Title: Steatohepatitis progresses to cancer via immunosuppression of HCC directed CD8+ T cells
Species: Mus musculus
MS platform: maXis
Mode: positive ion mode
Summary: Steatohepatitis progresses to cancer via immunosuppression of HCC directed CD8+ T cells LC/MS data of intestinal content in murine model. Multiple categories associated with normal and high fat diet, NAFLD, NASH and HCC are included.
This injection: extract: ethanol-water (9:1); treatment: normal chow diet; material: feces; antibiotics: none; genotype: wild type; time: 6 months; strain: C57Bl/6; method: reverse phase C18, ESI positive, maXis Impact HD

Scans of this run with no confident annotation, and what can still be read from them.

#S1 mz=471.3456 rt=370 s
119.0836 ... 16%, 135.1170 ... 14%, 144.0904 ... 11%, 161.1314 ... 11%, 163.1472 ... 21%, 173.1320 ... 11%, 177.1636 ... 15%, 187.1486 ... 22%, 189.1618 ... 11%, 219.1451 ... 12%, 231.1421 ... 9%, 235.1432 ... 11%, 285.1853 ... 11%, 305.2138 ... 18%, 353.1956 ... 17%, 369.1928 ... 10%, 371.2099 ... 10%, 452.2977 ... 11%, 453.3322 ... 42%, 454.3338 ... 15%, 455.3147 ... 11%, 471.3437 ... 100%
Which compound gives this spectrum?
The ion is C30H47O4+.

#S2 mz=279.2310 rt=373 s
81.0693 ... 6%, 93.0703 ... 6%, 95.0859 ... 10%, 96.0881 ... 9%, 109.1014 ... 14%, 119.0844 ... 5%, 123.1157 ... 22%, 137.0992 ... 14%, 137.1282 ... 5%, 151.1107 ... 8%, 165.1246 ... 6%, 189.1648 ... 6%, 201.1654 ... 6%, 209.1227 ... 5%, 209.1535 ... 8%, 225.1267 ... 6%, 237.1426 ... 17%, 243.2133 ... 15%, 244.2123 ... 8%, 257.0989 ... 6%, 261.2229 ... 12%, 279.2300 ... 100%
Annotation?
The ion is C18H31O2+.

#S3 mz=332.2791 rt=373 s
95.0870 ... 34%, 109.1009 ... 29% (C8H13+), 123.1158 ... 30% (C9H15+), 135.1174 ... 17% (C10H15+), 137.1303 ... 13%, 141.0846 ... 13%, 159.1408 ... 10%, 161.1338 ... 24%, 163.1122 ... 9% (C11H15O+), 173.1185 ... 9%, 179.1415 ... 16%, 189.1073 ... 9%, 207.8722 ... 10%, 209.1545 ... 11%, 244.2128 ... 9%, 261.2203 ... 28% (C18H29O+ (loss of H9NO3)), 279.2316 ... 100% (C18H31O2+ (loss of 2 H2O + NH3)), 280.2299 ... 27%, 297.2416 ... 38% (C18H33O3+ (loss of H2O + NH3)), 298.2467 ... 24%, 315.2491 ... 15%, 320.1683 ... 22%
What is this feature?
C18H38NO4+; most likely C18H34O4 as [M+NH4]+. No structure assigned. This scan alone may not settle the call. Confidence 0.91.

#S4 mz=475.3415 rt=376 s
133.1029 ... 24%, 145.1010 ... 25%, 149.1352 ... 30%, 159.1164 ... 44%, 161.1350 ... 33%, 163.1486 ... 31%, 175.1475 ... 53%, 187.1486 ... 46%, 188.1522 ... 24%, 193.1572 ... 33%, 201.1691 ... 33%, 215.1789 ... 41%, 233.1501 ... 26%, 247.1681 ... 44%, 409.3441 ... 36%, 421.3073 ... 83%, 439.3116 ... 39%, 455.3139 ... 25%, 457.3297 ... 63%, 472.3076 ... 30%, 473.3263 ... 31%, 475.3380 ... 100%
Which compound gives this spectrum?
Ion formula probably C29H47O5+.

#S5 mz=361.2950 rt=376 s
81.0721 ... 13%, 95.0849 ... 10% (C7H11+), 97.1010 ... 8% (C7H13+), 109.1006 ... 9% (C8H13+), 121.0993 ... 10%, 123.1159 ... 8% (C9H15+), 133.1019 ... 7% (C10H13+), 135.1151 ... 10%, 137.0928 ... 7%, 137.1365 ... 8%, 145.1000 ... 8%, 151.1479 ... 21% (C11H19+), 223.1656 ... 10%, 243.2173 ... 10%, 251.2313 ... 8%, 261.2242 ... 22%, 279.2322 ... 100% (C18H31O2+ (loss of C2H10O3)), 280.2331 ... 11%, 297.2439 ... 40% (C18H33O3+ (loss of C2H8O2)), 325.2727 ... 11% (C20H37O3+ (loss of 2 H2O)), 343.2816 ... 30%, 344.2885 ... 10%
What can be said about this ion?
Ion formula probably C20H41O5+. This scan alone may not settle the call. Confidence 0.81.
Ranked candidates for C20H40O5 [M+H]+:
  ethyl 9,10,18-trihydroxyoctadecanoate, CCOC(=O)CCCCCCCC(O)C(O)CCCCCCCCO: 0.15
  12-ethoxy-9,13-dihydroxyoctadecanoic acid, CCCCCC(O)C(CCC(O)CCCCCCCC(=O)O)OCC: 0.06
  ethyl 2,2,3-trihydroxyoctadecanoate, CCCCCCCCCCCCCCCC(O)C(O)(O)C(=O)OCC: 0.04
  2-hydroxyethyl 9,10-dihydroxyoctadecanoate, CCCCCCCCC(O)C(O)CCCCCCCC(=O)OCCO: 0.03
  ethyl 9,10,12-trihydroxyoctadecanoate, CCCCCCC(O)CC(O)C(O)CCCCCCCC(=O)OCC: 0.03
  none of these: 0.69

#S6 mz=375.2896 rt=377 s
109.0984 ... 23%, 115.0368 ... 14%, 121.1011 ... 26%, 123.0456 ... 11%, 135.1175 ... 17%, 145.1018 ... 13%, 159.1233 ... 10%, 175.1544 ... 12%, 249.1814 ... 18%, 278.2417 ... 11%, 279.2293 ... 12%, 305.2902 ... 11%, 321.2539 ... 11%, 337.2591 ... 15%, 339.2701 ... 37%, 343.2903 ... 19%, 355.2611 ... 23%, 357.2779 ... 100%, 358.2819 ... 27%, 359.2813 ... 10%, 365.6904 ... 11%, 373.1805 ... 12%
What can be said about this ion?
The ion is C24H39O3+.

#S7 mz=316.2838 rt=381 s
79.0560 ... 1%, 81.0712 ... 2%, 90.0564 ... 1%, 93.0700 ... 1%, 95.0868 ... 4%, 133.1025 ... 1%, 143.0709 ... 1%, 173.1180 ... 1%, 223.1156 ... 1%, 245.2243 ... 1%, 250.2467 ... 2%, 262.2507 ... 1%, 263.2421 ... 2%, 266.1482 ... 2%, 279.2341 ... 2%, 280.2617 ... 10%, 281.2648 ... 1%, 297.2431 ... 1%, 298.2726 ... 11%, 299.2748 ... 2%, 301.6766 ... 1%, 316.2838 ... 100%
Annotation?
C18H38NO3+; most likely C18H37NO3 as [M+H]+. No structure assigned.

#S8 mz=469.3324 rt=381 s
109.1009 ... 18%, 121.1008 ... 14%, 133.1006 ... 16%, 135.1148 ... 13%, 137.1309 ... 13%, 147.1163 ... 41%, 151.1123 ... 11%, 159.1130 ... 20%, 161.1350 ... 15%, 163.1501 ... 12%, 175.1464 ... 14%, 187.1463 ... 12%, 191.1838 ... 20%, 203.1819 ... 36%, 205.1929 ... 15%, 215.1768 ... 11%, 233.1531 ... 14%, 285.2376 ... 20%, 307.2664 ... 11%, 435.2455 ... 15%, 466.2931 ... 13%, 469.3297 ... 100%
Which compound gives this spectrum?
Ion formula probably C30H45O4+. This scan alone may not settle the call.

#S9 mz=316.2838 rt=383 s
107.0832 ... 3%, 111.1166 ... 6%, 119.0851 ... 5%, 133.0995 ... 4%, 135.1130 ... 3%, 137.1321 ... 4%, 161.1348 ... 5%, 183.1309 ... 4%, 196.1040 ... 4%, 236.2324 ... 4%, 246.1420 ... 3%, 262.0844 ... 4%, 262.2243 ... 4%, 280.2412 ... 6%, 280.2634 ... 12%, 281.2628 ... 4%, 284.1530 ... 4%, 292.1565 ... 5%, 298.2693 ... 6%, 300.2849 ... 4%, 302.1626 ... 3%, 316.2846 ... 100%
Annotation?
The ion is C18H38NO3+.

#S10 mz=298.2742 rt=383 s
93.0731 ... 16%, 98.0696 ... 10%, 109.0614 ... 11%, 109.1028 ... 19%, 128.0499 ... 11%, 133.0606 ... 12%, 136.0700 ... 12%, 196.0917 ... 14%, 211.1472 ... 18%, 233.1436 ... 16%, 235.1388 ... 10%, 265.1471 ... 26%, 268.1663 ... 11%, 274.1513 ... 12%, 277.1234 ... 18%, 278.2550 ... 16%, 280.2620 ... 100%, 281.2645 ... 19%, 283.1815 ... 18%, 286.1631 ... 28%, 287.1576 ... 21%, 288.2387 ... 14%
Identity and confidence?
The ion is C18H36NO2+. Some main peaks are unassigned, so the spectrum may be mixed.

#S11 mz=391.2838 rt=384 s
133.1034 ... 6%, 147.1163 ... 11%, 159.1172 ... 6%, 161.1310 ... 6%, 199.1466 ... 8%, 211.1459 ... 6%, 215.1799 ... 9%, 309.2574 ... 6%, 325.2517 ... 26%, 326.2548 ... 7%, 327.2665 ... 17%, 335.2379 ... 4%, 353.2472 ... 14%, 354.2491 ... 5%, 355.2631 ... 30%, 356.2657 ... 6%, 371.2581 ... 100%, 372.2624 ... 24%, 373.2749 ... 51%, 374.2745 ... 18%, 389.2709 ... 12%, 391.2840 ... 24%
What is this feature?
The ion is C24H39O4+.

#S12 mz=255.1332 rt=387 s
84.0803 ... 35% (C5H10N+), 107.0795 ... 6%, 123.1176 ... 7% (C9H15+), 128.0710 ... 11% (C6H10NO2+), 130.0860 ... 57% (C6H12NO2+), 149.9624 ... 6%, 157.0965 ... 7% (C7H13N2O2+ (loss of C5H6O2)), 164.1051 ... 6%, 180.0708 ... 5%, 182.1163 ... 9% (C10H16NO2+ (loss of C2H3NO2)), 192.1020 ... 40% (C11H14NO2+ (loss of CH5NO2)), 194.1049 ... 5%, 209.9825 ... 7%, 213.9536 ... 5%, 215.9936 ... 7%, 220.0954 ... 7% (C12H14NO3+ (loss of H2O + NH3)), 227.1360 ... 7%, 233.1313 ... 6%, 236.0611 ... 5%, 239.1167 ... 5%, 242.1068 ... 6%, 255.1345 ... 100% (precursor)
What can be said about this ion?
C12H19N2O4+; most likely C12H18N2O4 as [M+H]+. No structure assigned. Likely class: Carboxylic acids and derivatives. Confidence 0.85.
Ranked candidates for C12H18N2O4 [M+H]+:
  Furosine, NC(CCCCNCC(=O)c1ccco1)C(=O)O: 0.19
  none of these: 0.81

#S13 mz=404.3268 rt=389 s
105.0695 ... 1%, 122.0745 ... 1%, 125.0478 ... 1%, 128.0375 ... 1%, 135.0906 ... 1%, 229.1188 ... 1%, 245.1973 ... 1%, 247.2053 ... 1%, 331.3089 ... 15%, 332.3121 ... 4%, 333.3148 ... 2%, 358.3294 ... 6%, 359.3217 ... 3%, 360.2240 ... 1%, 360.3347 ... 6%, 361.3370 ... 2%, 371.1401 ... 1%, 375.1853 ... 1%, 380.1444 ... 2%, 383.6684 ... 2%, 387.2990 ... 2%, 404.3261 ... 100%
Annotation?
Ion formula probably C24H42N3O2+. This scan alone may not settle the call.

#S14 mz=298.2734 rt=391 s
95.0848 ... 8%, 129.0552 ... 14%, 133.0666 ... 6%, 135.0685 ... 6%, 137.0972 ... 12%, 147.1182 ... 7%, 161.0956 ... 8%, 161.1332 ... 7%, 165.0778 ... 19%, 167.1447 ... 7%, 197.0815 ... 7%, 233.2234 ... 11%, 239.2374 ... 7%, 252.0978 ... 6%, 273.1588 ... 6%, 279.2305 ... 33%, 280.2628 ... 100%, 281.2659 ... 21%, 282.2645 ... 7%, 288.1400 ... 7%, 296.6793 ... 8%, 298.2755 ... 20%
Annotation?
The ion is C18H36NO2+.

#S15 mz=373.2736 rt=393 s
76.0396 ... 7%, 119.0838 ... 10%, 135.0788 ... 12%, 135.1146 ... 7%, 167.1063 ... 8% (C10H15O2+), 187.1485 ... 8% (C14H19+), 189.1632 ... 9% (C14H21+), 201.1624 ... 10% (C15H21+), 209.1464 ... 10%, 213.1555 ... 9%, 245.1530 ... 8% (C16H21O2+), 247.1733 ... 12%, 268.2607 ... 32%, 269.2693 ... 22%, 293.2083 ... 8%, 301.1923 ... 8%, 313.1326 ... 9%, 355.2202 ... 7%, 355.2650 ... 100% (C24H35O2+ (loss of H2O)), 356.2646 ... 19%, 371.2597 ... 8%, 373.2747 ... 81% (precursor)
Identity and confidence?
Ion formula probably C24H37O3+. Likely class: Steroids and steroid derivatives. Confidence 0.88.
